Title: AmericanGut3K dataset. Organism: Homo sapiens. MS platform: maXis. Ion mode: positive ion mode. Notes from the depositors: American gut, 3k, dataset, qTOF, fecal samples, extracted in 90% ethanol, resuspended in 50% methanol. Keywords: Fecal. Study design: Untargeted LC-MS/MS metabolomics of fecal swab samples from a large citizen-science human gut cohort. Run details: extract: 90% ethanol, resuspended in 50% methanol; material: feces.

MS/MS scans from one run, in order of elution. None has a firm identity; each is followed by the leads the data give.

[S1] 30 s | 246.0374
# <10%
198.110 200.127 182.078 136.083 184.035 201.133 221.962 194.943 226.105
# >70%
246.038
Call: Ion formula C10H9NNaO5+; adduct and structure open. This ion alone may not settle the call.

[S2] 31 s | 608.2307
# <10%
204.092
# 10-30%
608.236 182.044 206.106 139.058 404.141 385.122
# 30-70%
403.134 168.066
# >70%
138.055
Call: Fragments with one fitting formula: 168.066 C8H10NO3+, 138.055 C7H8NO2+.

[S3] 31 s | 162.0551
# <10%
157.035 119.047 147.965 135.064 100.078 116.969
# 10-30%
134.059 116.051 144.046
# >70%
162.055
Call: Neutral losses: CO to 134.059. Ion formula C9H8NO2+; adduct and structure open. A better scan would help confirm this.

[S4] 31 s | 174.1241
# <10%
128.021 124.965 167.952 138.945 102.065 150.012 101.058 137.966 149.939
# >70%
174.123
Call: Best ion formula, uncertain: C7H16N3O2+. A better scan would help confirm this.

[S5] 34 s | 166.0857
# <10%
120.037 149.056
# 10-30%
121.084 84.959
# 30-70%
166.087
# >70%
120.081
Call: Neutral losses: CH2O2 to 120.081. Best ion formula, uncertain: C9H12NO2+. A better scan would help confirm this. (p = 0.73).
Structure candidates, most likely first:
Cinnamic acid, O=C(O)C=Cc1ccccc1 as [M+NH4]+ 0.21
Phenylalanine, NC(Cc1ccccc1)C(=O)O as [M+H]+ 0.09
something else 0.70

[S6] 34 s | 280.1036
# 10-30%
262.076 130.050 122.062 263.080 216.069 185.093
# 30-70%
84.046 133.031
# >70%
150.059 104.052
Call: Fragment formulas: 133.031 C5H9O2S+, 104.052 C4H10NS+. Best ion formula, uncertain: C11H22NO3S2+.

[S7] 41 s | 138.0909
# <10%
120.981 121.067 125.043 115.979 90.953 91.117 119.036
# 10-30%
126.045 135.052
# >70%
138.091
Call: Best ion formula, uncertain: C8H12NO+. A better scan would help confirm this.

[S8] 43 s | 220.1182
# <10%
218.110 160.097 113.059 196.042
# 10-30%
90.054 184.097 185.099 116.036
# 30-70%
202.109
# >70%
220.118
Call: Neutral losses: 2 H2O to 184.097, C2H4O2 to 160.097. Fragments: 184.097 C9H14NO3+, 160.097 C7H14NO3+, 90.054 C3H8NO2+. Ion formula C9H18NO5+; adduct and structure open.

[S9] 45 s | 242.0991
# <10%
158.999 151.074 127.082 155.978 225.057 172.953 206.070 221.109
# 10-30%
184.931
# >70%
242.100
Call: Best ion formula, uncertain: C9H17NNaO5+. A better scan would help confirm this.

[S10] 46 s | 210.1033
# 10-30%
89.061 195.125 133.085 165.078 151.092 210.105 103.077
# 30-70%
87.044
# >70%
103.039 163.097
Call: Not annotated.

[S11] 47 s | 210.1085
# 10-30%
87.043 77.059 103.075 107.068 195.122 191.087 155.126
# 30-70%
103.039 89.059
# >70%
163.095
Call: Candidate ion formulas, none certain: C6H16N3O5+ 0.73. Top candidate: [M+H]+ of C6H15N3O5. Assuming C6H16N3O5+: main product ions: 103.039 C4H7O3+, 89.059 C4H9O2+.

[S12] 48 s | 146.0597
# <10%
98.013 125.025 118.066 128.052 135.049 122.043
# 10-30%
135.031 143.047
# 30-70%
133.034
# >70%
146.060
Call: Ion formula C9H8NO+; adduct and structure open. A better scan would help confirm this.

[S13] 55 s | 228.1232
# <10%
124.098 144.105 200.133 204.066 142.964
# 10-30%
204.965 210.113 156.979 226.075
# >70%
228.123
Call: Neutral losses: H2O to 210.113. Ion C11H18NO4+, likely [M+H]+ of C11H17NO4; structure open.

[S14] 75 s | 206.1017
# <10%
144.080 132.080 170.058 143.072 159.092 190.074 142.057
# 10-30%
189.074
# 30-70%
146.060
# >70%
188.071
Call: No confident match or formula.

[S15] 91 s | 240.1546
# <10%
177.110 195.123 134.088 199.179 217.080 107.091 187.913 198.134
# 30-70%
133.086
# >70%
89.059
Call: Fragments with one fitting formula: 89.059 C4H9O2+. Commonly read as 89.059 (polyethylene glycol unit), though other structures fit.

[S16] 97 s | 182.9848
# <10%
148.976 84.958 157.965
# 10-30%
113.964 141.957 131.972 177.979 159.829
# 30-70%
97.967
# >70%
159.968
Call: Reads as inorganic or metal-containing ion. (p = 0.80)

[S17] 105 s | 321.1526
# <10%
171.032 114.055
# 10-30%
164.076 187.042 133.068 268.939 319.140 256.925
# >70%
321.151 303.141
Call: Neutral losses: H2O to 303.141. Fragments with one fitting formula: 114.055 C5H8NO2+.

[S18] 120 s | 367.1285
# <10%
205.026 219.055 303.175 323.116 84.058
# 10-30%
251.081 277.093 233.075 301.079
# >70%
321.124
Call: Fragment formulas: 321.124 C19H17N2O3+, 251.081 C15H11N2O2+. Best ion formula, uncertain: C20H19N2O5+. (p = 0.59)

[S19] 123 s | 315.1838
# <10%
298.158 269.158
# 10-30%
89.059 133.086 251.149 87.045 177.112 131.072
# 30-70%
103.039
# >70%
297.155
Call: Likely magnesium adduct ion: MgC15H31O3S+. (p = 0.50)

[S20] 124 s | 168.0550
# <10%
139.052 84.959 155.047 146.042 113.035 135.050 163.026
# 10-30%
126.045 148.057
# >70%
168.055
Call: Neutral losses: C2H2O to 126.045. Fragments with one fitting formula: 113.035 C4H5N2O2+.

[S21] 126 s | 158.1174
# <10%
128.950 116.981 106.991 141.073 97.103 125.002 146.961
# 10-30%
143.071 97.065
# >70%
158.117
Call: Best ion formula, uncertain: C8H16NO2+.

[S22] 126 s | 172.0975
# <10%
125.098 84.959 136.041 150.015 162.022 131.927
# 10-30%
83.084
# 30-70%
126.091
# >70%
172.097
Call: Neutral losses: CH2O2 to 126.091. Ion formula C8H14NO3+; adduct and structure open. A better scan would help confirm this.

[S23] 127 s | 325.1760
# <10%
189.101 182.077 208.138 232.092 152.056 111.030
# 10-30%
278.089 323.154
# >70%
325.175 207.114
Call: Best ion formula, uncertain: C16H25N2O5+. A better scan would help confirm this.

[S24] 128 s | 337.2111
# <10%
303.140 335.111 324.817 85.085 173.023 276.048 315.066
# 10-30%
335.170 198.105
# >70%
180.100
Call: Best ion formula, uncertain: C16H30N2NaO4+. A better scan would help confirm this. (p = 0.86)

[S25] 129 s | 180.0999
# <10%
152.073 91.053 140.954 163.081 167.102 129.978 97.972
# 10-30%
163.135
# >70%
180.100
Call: Best ion formula, uncertain: C8H15NNaO2+. A better scan would help confirm this.

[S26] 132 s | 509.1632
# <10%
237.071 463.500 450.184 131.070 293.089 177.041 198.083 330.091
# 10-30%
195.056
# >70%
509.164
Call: Best ion formula, uncertain: C22H30NaO12+. A better scan would help confirm this.

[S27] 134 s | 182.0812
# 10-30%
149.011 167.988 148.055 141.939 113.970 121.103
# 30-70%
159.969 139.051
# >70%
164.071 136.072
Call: Neutral losses: H2O to 164.071. Ion C9H12NO3+, likely [M+H]+ of C9H11NO3; structure open. Much of the strong signal is not assigned to this ion.

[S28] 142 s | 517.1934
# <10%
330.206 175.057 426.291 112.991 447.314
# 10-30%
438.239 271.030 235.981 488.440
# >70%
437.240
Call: Best ion formula, uncertain: C18H38NaO13S+. This ion alone may not settle the call. Much of the strong signal is not assigned to this ion.

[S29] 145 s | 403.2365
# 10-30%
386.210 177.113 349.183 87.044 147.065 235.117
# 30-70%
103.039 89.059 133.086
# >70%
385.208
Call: Likely magnesium adduct ion: MgC14H36N4O6Na+. (p = 0.73)

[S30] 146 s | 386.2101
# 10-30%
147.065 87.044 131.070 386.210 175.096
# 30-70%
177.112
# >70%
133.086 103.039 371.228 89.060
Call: Likely magnesium adduct ion: MgC13H34N2O9+. (p = 0.74)
